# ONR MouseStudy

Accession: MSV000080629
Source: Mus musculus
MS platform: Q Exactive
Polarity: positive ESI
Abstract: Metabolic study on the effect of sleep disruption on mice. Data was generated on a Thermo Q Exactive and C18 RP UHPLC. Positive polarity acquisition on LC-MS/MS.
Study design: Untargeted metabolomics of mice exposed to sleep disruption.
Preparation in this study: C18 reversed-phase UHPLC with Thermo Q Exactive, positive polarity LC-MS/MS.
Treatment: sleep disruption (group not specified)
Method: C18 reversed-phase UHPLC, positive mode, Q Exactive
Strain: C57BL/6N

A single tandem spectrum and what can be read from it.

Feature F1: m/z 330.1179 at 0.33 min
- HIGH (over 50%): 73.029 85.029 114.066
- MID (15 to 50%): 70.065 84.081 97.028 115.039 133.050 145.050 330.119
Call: Fragment formulas: 85.029 C4H5O2+, 73.029 C3H5O2+. Ion formula probably C14H20NO8+. Confidence 0.86.
